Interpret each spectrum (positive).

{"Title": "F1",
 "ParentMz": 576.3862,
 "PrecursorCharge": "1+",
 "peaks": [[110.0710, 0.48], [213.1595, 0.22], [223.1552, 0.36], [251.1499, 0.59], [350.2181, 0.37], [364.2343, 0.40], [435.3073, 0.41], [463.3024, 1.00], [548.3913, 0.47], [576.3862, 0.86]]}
Ion C29H50N7O5+, likely [M+H]+ of C29H49N7O5; structure open. Retention 4.1 min.
Peak formulas, by exact mass: 576.3862: C29H50N7O5+ (precursor); 548.3913: C28H50N7O4+ (loss of CO); 463.3024: C23H39N6O4+; 435.3073: C22H39N6O3+; 364.2343: C18H30N5O3+; 350.2181: C17H28N5O3+; 251.1499: C12H19N4O2+; 223.1552: C11H19N4O+; 213.1595: C11H21N2O2+; 110.0710: C5H8N3+

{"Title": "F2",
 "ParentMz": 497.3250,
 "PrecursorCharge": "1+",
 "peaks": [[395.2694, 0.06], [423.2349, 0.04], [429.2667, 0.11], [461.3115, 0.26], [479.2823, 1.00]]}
The ion is C31H45O5+. A better scan would help confirm this. Some main peaks are unassigned, so the spectrum may be mixed. Retention 4.0 min.

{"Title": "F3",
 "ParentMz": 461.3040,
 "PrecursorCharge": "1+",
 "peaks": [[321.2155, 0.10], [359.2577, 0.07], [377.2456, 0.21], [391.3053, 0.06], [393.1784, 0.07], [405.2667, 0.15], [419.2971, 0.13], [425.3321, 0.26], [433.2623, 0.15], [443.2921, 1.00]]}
Best ion formula, uncertain: C31H41O3+. May be an in-source fragment. Retention 4.1 min.
Peak formulas, by exact mass: 443.2921: C31H39O2+ (loss of H2O); 377.2456: C26H33O2+ (loss of C5H8O); 359.2577: C23H35O3+

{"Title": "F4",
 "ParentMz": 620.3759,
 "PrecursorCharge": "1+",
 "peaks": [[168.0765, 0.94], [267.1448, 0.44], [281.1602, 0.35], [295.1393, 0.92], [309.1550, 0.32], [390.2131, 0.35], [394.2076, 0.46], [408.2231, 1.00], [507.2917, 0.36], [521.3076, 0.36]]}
Fragments with one fitting formula: 168.0765 C7H10N3O2+. Retention 4.2 min.

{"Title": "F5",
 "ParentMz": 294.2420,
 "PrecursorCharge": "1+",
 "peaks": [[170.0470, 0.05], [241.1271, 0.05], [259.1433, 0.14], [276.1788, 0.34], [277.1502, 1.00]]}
The ion is C18H32NO2+. A better scan would help confirm this. Some main peaks are unassigned, so the spectrum may be mixed. Retention 4.1 min.

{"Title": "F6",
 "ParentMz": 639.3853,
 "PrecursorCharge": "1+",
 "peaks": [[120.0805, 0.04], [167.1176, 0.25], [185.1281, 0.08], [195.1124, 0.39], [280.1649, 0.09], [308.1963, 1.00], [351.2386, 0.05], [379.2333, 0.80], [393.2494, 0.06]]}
Best ion formula, uncertain: C34H51N6O6+. Class: Carboxylic acids and derivatives. Retention 4.2 min.
Peak formulas, by exact mass: 393.2494: C20H33N4O4+; 379.2333: C19H31N4O4+; 351.2386: C18H31N4O3+; 308.1963: C16H26N3O3+; 280.1649: C14H22N3O3+; 195.1124: C10H15N2O2+; 185.1281: C9H17N2O2+; 167.1176: C9H15N2O+; 120.0805: C8H10N+

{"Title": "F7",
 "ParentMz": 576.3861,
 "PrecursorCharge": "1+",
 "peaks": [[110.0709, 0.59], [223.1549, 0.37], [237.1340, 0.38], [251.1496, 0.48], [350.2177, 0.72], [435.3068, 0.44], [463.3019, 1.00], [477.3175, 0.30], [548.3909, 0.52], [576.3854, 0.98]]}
Ion C29H50N7O5+, likely [M+H]+ of C29H49N7O5; structure open. Class: Carboxylic acids and derivatives. Retention 4.2 min.
Peak formulas, by exact mass: 576.3854: C29H50N7O5+ (precursor); 548.3909: C28H50N7O4+ (loss of CO); 477.3175: C24H41N6O4+ (loss of C5H9NO); 463.3019: C23H39N6O4+; 435.3068: C22H39N6O3+; 350.2177: C17H28N5O3+; 251.1496: C12H19N4O2+; 237.1340: C11H17N4O2+; 223.1549: C11H19N4O+; 110.0709: C5H8N3+

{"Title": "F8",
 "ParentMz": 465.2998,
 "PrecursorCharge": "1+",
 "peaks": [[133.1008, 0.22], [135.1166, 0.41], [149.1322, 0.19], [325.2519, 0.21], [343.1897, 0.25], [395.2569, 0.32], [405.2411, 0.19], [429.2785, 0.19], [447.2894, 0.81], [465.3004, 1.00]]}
Mass differences fit H2O to 447.2894, 2 H2O to 429.2785. Ranked ion formulas (unconfirmed): C30H41O4+ 0.81. If C30H41O4+: main product ions: 447.2894 C30H39O3+, 429.2785 C30H37O2+, 405.2411 C27H33O3+, 395.2569 C26H35O3+, 343.1897 C21H27O4+, 325.2519 C23H33O+, 149.1322 C11H17+, 135.1166 C10H15+, 133.1008 C10H13+. Retention 4.2 min.

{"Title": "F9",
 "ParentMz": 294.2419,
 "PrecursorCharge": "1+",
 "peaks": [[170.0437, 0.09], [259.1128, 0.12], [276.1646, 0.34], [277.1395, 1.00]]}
The ion is C18H32NO2+. A better scan would help confirm this. Some main peaks are unassigned, so the spectrum may be mixed. Retention 3.9 min.

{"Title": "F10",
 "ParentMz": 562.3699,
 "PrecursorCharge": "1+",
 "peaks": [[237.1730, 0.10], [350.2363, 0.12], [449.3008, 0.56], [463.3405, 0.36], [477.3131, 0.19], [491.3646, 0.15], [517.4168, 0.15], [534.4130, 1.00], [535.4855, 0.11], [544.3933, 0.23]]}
Best ion formula, uncertain: C28H48N7O5+. A better scan would help confirm this. Some main peaks are unassigned, so the spectrum may be mixed. Retention 4.0 min.

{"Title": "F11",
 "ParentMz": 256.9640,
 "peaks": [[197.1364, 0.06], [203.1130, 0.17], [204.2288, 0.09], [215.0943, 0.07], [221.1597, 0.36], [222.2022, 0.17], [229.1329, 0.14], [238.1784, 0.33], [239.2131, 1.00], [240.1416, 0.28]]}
Likely inorganic or metal-containing ion. A better scan would help confirm this. Retention 4.1 min.

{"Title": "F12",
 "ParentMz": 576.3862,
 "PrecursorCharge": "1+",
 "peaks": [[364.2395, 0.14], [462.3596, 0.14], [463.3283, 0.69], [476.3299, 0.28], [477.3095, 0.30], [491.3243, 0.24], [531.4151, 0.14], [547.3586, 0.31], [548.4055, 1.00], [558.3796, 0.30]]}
Best ion formula, uncertain: C29H50N7O5+. A better scan would help confirm this. Retention 4.1 min.

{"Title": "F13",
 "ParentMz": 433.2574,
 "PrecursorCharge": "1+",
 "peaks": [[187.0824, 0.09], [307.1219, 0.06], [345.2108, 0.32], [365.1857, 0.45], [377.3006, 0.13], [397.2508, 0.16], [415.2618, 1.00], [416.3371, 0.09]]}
Best ion formula, uncertain: C25H37O6+. A better scan would help confirm this. Some main peaks are unassigned, so the spectrum may be mixed. Retention 4.1 min.

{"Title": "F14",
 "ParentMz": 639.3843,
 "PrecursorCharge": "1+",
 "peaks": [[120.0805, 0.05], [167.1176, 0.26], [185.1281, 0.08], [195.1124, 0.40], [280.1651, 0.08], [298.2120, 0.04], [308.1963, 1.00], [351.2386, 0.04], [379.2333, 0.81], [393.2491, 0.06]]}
Best ion formula, uncertain: C34H51N6O6+. Retention 4.1 min.
Peak formulas, by exact mass: 393.2491: C20H33N4O4+; 379.2333: C19H31N4O4+; 351.2386: C18H31N4O3+; 308.1963: C16H26N3O3+; 298.2120: C15H28N3O3+; 280.1651: C14H22N3O3+; 195.1124: C10H15N2O2+; 185.1281: C9H17N2O2+; 167.1176: C9H15N2O+; 120.0805: C8H10N+

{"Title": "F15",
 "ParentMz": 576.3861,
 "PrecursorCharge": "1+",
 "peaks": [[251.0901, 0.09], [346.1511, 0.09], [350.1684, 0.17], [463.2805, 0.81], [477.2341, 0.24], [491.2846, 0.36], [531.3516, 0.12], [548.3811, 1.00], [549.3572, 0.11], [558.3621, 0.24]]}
Best ion formula, uncertain: C29H50N7O5+. A better scan would help confirm this. Retention 4.2 min.

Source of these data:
Source given for the study: soil microbial community
Acquired on: LTQ Orbitrap Velos Pro
Sample metadata: material: arid grassland soil; treatment: rewetting with water to 19% gravimetric water; time: 10 min after wet-up; method: LC-MS/MS positive mode, reversed-phase lipidomics
Study: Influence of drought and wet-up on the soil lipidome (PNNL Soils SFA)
Tags: soil lipidomics, drought, wet-up
